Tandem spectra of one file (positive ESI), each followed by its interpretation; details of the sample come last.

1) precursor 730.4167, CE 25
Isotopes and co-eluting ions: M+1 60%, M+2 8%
Big peaks (> 20 %) at m/z 119.0859 [C9H11+].
Mid-size peaks (5–20 %) at m/z 111.0443 [C6H7O2+], 404.7101, 520.5391, 544.8452, 690.9072.
Small peaks (≤ 5 %) at m/z 84.9210, 108.9511.
Result: Best ion formula, uncertain: C40H60NO11+. Confidence 0.71. Eluted at 4.2 min.

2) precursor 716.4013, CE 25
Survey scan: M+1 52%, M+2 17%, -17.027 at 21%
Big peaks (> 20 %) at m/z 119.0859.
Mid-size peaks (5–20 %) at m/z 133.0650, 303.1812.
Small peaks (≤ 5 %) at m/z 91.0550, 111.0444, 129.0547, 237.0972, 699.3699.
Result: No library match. No confident formula. Small ions: 133.0650 C9H9O+, 119.0859 C9H11+. Eluted at 4.2 min.

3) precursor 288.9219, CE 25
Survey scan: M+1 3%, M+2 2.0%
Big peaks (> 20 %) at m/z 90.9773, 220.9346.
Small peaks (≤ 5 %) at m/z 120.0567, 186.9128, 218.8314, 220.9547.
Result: Likely inorganic or metal-containing ion. Confidence 0.80. Eluted at 4.2 min.

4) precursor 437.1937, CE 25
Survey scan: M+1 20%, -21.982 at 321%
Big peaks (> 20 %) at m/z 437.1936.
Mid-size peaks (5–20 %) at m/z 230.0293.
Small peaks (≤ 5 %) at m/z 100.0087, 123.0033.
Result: Best ion formula, uncertain: C24H30NaO6+. This ion alone may not settle the call. Eluted at 4.2 min.

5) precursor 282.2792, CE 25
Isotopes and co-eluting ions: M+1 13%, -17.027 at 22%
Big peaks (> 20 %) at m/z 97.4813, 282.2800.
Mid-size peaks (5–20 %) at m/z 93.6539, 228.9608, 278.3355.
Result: Ion formula C18H36NO+; adduct and structure open. This scan alone may not settle the call. Some main peaks are unassigned, so the spectrum may be mixed. Eluted at 4.2 min.

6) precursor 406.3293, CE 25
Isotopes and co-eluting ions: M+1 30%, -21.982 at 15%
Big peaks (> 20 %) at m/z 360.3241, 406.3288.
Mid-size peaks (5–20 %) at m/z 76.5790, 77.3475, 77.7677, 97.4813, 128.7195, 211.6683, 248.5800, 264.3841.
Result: Best ion formula, uncertain: C23H45NNaO3+. This scan alone may not settle the call. Eluted at 4.2 min.

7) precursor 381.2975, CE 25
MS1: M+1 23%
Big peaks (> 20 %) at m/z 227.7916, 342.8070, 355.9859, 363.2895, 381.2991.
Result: Best ion formula, uncertain: C21H42NaO4+. Eluted at 4.2 min.

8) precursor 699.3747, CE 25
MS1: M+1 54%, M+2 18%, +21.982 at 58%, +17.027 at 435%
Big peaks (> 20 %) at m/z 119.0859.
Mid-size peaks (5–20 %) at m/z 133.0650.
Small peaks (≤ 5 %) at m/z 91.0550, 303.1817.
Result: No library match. No confident formula. Small ions: 133.0650 C9H9O+, 119.0859 C9H11+. Eluted at 4.2 min.

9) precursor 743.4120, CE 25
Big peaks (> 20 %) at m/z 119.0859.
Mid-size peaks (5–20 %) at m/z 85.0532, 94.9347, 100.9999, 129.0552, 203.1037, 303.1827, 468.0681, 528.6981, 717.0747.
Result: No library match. No confident formula. Small ions: 129.0552 C6H9O3+, 119.0859 C9H11+. Eluted at 4.2 min.

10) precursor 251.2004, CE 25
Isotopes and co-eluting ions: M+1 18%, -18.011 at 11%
Big peaks (> 20 %) at m/z 81.0705 [C6H9+], 121.1014 [C9H13+], 215.1789, 233.1908 [C16H25O+], 241.9874, 251.2008 [C16H27O2+ (precursor)].
Mid-size peaks (5–20 %) at m/z 79.0552 [C6H7+], 93.0705 [C7H9+], 95.0498 [C6H7O+], 95.0860 [C7H11+], 97.0655 [C6H9O+], 99.0810 [C6H11O+], 103.9219, 107.0860 [C8H11+], 109.1014 [C8H13+], 113.0964 [C7H13O+], 119.0864 [C9H11+], 123.1167 [C9H15+], 127.1124 [C8H15O+], 133.1013 [C10H13+], 135.0808 [C9H11O+], 135.1172 [C10H15+], 138.0327, 143.0909, 147.1176 [C11H15+], 149.1325 [C11H17+], 159.1169, 167.1437 [C11H19O+], 223.9773.
Result: Ion formula C16H27O2+; adduct and structure open. Confidence 0.91. Eluted at 4.3 min.

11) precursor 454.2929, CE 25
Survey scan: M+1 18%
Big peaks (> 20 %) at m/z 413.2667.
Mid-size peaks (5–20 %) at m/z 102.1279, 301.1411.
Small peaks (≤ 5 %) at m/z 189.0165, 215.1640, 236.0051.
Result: Best ion formula, uncertain: C21H45NO7P+. This scan alone may not settle the call. Eluted at 4.3 min.

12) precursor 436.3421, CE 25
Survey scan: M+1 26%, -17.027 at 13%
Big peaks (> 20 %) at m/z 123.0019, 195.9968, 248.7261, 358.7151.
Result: Best ion formula, uncertain: C26H46NO4+. Some main peaks are unassigned, so the spectrum may be mixed. Eluted at 4.3 min.

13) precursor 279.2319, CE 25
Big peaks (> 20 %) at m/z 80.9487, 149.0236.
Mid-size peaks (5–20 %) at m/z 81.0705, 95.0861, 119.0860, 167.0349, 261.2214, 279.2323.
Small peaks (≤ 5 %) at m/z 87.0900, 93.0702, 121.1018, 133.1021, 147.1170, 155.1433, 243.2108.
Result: Ion formula C18H31O2+; adduct and structure open. Some main peaks are unassigned, so the spectrum may be mixed. The spectrum may be mixed. Eluted at 4.3 min.

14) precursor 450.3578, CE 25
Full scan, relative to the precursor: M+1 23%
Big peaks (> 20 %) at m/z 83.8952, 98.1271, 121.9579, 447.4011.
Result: Best ion formula, uncertain: C27H48NO4+. Some main peaks are unassigned, so the spectrum may be mixed. Eluted at 4.3 min.

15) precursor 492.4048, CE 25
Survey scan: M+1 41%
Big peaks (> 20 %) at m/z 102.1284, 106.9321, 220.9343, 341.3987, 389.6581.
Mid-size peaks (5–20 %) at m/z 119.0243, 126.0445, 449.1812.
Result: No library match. Tentative formulas, best first: C30H54NO4+ (24% of fragment height). Small ions: 102.1284 C6H16N+. Eluted at 4.3 min.

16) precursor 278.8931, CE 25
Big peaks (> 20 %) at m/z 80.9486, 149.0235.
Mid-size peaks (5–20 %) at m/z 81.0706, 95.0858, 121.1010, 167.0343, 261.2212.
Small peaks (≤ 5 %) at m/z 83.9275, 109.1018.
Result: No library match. No confident formula. The spectrum may be mixed. Eluted at 4.3 min.

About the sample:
Species: Homo sapiens
MS platform: Thermo Q Exactive Orbitrap
Method: positive ion mode
Material: renal cancer cells
Medium: DMEM with 10% fetal bovine serum
Extract: methanol-chloroform lipid extraction
Strain: RCC4
Genotype: STBD1 knockdown (shSTBD1)
Study: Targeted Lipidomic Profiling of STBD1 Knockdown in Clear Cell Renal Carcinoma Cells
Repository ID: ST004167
